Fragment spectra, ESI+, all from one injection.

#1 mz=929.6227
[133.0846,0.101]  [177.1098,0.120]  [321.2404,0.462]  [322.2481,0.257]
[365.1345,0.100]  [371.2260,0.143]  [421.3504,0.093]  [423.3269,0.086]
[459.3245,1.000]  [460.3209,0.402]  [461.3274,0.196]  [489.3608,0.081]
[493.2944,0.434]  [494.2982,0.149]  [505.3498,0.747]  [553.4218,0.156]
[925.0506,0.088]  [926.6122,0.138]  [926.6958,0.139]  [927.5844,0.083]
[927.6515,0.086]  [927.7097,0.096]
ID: No formula scored well. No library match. It comes off at 9.4 min.

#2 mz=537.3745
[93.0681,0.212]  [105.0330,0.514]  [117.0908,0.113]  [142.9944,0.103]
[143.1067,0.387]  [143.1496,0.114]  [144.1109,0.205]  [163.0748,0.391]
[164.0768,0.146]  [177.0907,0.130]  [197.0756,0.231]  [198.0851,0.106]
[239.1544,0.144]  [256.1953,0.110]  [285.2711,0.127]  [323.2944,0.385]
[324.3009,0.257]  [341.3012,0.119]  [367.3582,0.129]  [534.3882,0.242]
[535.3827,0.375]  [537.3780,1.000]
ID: By mass alone: 143.1067 C8H15O2+, 117.0908 C6H13O2+. No formula scored well. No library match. It comes off at 9.5 min.

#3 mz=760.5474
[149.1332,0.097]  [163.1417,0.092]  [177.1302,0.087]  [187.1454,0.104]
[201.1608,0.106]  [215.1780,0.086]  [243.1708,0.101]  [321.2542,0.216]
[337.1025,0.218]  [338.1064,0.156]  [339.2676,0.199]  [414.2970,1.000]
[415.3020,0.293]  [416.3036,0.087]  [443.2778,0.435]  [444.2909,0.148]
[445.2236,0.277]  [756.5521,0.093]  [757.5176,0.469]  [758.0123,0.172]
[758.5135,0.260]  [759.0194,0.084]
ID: Tentative composition C48H74NO6+. It comes off at 9.5 min.

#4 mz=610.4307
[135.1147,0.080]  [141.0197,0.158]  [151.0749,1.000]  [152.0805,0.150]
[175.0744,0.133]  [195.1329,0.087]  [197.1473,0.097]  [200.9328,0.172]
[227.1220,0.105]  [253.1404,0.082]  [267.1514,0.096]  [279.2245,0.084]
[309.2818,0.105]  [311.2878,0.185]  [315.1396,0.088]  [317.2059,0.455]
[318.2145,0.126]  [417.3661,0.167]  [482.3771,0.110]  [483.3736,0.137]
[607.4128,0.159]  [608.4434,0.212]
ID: No formula scored well. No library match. It comes off at 9.5 min.

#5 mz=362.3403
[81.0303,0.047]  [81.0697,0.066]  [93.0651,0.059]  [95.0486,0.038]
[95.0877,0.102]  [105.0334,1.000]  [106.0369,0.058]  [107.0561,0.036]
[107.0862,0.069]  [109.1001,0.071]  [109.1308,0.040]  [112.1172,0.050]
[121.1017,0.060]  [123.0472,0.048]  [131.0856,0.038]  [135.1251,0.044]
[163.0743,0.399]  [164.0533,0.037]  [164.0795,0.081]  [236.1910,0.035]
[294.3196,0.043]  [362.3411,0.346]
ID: Tentative composition C24H44NO+. Confidence 0.66. It comes off at 9.6 min.
Annotated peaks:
362.3411 C24H44NO+ precursor
121.1017 C9H13+
109.1001 C8H13+
107.0862 C8H11+
105.0334 C7H5O+
81.0697 C6H9+

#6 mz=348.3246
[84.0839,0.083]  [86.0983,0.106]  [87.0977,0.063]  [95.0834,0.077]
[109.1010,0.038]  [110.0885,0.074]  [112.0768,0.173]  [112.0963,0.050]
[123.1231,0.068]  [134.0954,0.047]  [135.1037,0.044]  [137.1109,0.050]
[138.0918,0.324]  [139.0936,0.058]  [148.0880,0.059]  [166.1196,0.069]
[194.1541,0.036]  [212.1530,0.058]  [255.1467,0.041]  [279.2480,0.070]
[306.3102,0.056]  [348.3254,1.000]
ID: Tentative composition C23H42NO+. It comes off at 9.7 min.

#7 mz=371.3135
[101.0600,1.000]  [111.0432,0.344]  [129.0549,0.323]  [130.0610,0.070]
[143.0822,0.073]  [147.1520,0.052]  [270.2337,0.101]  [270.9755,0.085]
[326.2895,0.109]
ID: Tentatively Di(2-ethylhexyl) adipate, CCCCC(CC)COC(=O)CCCCC(=O)OCC(CC)CCCC (C22H42O4, [M+H]+). Likely class: Fatty Acyls. Confidence 0.54. It comes off at 9.7 min.
Structure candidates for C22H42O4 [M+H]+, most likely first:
Di(2-ethylhexyl) adipate, CCCCC(CC)COC(=O)CCCCC(=O)OCC(CC)CCCC, p=0.54
Dioctyl adipate, CCCCCCCCOC(=O)CCCCC(=O)OCCCCCCCC, p=0.10
something else, p=0.36
Annotated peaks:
270.2337 C20H30+•
129.0549 C6H9O3+
111.0432 C6H7O2+
101.0600 C5H9O2+

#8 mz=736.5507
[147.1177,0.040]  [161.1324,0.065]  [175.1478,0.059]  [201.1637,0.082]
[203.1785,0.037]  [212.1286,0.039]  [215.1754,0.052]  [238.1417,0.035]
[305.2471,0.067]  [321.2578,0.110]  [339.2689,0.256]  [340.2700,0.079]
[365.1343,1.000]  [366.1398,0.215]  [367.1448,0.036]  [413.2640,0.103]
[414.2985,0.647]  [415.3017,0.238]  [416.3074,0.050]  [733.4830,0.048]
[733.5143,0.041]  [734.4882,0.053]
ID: Tentative composition C46H74NO6+. This spectrum alone may not be enough to confirm it. It comes off at 9.7 min.

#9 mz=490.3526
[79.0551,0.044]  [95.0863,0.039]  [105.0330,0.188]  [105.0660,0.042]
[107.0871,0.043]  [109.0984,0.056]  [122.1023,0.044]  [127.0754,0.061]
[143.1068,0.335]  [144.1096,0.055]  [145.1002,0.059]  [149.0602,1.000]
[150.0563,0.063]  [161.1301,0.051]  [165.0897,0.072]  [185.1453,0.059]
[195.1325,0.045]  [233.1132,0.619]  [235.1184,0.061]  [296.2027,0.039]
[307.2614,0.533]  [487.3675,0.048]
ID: By mass alone: 143.1068 C8H15O2+, 127.0754 C7H11O2+. No formula scored well. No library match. It comes off at 9.8 min.

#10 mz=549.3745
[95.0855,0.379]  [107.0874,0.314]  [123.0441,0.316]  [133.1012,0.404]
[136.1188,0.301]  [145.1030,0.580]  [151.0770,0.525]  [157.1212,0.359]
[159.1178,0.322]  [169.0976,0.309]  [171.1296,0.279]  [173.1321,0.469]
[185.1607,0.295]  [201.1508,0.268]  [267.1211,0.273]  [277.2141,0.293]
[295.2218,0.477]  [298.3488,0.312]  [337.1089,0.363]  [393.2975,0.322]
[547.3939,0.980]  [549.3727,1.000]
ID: By mass alone: 173.1321 C13H17+, 133.1012 C10H13+, 123.0441 C7H7O2+, 95.0855 C7H11+. No formula scored well. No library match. It comes off at 9.8 min.

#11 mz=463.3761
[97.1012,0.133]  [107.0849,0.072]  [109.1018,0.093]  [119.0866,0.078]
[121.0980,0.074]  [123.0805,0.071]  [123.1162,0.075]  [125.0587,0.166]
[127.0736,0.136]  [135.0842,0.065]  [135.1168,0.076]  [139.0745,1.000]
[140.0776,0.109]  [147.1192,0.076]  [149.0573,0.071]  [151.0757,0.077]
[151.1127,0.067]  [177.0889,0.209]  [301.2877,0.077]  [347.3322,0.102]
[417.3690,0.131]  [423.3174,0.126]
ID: By mass alone: 151.0757 C9H11O2+, 135.1168 C10H15+, 123.1162 C9H15+, 123.0805 C8H11O+, 107.0849 C8H11+, 97.1012 C7H13+. No formula scored well. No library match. It comes off at 9.9 min.

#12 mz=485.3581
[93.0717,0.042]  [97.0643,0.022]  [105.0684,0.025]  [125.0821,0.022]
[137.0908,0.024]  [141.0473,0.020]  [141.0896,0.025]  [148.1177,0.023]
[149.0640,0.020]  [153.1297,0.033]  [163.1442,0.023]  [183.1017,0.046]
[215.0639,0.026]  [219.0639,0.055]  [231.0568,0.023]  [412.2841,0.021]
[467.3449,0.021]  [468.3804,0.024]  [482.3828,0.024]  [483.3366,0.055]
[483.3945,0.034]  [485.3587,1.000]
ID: By mass alone: 163.1442 C7H19N2O2+, 125.0821 C5H9N4+. No formula scored well. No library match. It comes off at 9.9 min.

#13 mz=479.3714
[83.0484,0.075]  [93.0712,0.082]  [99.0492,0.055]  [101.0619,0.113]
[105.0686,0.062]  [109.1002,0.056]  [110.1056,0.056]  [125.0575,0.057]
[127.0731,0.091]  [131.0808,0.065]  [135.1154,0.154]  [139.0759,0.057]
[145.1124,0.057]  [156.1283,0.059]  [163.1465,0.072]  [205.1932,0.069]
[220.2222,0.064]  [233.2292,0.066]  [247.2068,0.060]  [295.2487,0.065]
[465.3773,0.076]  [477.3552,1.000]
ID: Tentative composition C29H51O5+. It comes off at 10.0 min.

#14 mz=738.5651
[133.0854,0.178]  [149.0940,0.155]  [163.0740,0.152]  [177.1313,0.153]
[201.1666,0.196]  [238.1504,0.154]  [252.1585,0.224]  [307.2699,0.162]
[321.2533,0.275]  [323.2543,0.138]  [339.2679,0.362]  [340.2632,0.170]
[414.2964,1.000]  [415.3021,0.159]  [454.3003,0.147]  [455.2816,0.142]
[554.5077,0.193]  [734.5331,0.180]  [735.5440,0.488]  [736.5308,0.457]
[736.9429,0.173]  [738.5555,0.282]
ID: Composition C46H76NO6+; not identified further. It comes off at 10.1 min.

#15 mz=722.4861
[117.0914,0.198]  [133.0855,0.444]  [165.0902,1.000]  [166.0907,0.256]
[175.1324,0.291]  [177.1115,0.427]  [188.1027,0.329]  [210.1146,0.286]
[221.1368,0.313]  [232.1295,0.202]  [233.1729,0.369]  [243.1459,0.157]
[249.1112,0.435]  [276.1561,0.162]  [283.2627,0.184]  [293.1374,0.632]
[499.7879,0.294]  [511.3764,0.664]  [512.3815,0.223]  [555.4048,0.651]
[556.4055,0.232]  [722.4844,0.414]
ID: By mass alone: 117.0914 C6H13O2+. No formula scored well. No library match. It comes off at 10.1 min.

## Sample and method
Organism or sample type: Homo sapiens
Acquired on: maXis
Study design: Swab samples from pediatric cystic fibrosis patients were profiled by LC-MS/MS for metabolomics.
Clinical group: pediatric cystic fibrosis
Method: maXis LC-MS/MS
Study: Pediatric CF samples
MassIVE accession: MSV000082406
